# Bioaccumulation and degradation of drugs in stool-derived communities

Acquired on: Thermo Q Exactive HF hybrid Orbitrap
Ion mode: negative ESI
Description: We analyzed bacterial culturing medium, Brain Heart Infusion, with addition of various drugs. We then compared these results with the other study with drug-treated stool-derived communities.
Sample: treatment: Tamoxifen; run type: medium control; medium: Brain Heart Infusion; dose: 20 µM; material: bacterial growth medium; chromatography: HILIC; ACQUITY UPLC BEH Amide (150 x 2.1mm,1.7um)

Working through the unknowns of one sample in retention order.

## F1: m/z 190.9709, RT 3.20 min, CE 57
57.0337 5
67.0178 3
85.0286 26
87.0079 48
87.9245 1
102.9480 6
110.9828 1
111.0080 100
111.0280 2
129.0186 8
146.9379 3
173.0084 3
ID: No confident match or formula. The spectrum may be mixed.

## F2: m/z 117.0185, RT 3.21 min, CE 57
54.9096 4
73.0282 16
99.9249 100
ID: Best ion formula, uncertain: C4H5O4-. The spectrum may be mixed.

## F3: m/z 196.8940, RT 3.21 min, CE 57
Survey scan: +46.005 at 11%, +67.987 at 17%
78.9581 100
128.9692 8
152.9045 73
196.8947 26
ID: Reads as inorganic or metal-containing ion. This scan alone may not settle the call.

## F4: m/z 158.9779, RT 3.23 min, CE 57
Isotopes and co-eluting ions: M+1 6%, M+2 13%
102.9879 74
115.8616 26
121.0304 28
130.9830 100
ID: Likely magnesium adduct ion: MgC3H3O6-. This scan alone may not settle the call.

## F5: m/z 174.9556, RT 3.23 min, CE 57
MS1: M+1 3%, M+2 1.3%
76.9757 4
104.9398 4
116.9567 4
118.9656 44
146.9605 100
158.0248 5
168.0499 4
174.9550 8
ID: Reads as inorganic or metal-containing ion. This scan alone may not settle the call.

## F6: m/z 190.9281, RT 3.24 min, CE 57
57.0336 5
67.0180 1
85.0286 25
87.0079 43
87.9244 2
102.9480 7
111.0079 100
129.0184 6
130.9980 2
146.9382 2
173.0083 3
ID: Reads as inorganic or metal-containing ion. This scan alone may not settle the call. The spectrum may be mixed.

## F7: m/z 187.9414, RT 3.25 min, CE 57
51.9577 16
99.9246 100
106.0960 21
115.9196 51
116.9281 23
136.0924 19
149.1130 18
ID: Reads as inorganic or metal-containing ion.

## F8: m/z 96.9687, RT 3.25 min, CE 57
78.9582 100 CClO2- (loss of H2O)
79.9562 2
96.9686 11 precursor
ID: Best ion formula, uncertain: CH2ClO3-. This scan alone may not settle the call.

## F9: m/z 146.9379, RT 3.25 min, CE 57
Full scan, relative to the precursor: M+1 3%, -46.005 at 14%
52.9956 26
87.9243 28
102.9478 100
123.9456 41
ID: Likely iron adduct ion: FeC2H3O4-.

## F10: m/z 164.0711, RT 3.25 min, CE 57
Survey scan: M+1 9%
72.0081 45 C2H2NO2- (loss of C7H8)
86.1135 10
147.0444 100 C9H7O2- (loss of NH3)
164.0713 69 precursor
ID: Likely formula C9H11NO2 ([M-H]-, ion C9H10NO2-).
Chance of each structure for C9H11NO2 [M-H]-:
- Phenylalanine, NC(Cc1ccccc1)C(=O)O, p=0.36
- something else, p=0.64

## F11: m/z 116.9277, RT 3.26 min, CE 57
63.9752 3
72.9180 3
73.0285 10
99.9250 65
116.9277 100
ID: Reads as inorganic or metal-containing ion.

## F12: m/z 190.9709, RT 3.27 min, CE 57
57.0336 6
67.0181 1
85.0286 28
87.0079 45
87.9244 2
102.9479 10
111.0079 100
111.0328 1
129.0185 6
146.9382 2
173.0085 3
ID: Not annotated. The spectrum may be mixed.

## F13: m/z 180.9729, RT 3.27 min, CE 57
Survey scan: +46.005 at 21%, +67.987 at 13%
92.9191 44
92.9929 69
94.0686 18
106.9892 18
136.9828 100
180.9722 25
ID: Reads as inorganic or metal-containing ion. This scan alone may not settle the call.

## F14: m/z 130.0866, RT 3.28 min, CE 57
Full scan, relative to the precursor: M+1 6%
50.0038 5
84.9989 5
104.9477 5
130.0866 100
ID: Best ion formula, uncertain: C6H12NO2-.

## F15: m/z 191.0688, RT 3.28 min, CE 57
57.0336 5 C3H5O- (loss of C3H6N2O4)
67.0180 2
85.0286 27 C4H5O2- (loss of C2H6N2O3)
87.0079 47 C3H3O3- (loss of C3H8N2O2)
87.9244 3
102.9480 11
110.9836 2
111.0079 100 C5H3O3- (loss of CH8N2O2)
129.0187 7 C5H5O4- (loss of CH6N2O)
146.9381 4
173.0084 3
ID: Best ion formula, uncertain: C6H11N2O5-. The spectrum may be mixed.

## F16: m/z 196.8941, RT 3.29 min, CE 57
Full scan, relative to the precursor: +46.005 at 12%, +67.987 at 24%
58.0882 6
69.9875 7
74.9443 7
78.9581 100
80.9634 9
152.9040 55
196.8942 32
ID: Reads as inorganic or metal-containing ion.

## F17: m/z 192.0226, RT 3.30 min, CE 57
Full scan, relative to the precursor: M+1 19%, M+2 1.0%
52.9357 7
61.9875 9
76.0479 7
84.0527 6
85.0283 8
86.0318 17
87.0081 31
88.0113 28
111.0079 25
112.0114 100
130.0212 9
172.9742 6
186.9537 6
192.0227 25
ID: Best ion formula, uncertain: C6H7O7-. The selected precursor is its M+1 isotope peak.

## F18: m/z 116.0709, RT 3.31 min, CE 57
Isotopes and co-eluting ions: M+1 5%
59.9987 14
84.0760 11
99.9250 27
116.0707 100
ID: Best ion formula, uncertain: C5H10NO2-.

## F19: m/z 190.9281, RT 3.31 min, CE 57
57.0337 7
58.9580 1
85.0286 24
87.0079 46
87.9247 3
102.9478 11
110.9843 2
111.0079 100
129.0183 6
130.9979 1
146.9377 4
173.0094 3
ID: Reads as inorganic or metal-containing ion. This scan alone may not settle the call. The spectrum may be mixed.

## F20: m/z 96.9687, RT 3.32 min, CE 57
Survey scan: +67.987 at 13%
78.9581 100 CClO2- (loss of H2O)
79.9565 3
96.9686 11 precursor
ID: Best ion formula, uncertain: CH2ClO3-. This scan alone may not settle the call.

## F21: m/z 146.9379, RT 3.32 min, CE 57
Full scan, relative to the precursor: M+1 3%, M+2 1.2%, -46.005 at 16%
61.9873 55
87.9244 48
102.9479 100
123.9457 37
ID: Reads as inorganic or metal-containing ion.

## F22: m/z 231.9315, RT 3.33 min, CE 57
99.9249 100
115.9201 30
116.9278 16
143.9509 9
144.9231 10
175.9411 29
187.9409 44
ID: Reads as inorganic or metal-containing ion.

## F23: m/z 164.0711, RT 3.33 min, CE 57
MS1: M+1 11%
72.0081 24 C2H2NO2- (loss of C7H8)
133.8625 10
147.0444 100 C9H7O2- (loss of NH3)
164.0711 64 precursor
ID: Likely formula C9H11NO2 ([M-H]-, ion C9H10NO2-).
Chance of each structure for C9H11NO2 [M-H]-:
- Phenylalanine, NC(Cc1ccccc1)C(=O)O, p=0.36
- something else, p=0.64

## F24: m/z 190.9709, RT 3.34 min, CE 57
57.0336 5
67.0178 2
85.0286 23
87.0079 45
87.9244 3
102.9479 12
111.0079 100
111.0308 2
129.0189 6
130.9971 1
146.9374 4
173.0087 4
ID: No annotation. The spectrum may be mixed.

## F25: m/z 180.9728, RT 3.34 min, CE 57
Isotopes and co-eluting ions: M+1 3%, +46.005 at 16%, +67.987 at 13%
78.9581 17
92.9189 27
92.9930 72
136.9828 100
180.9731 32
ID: Reads as inorganic or metal-containing ion.
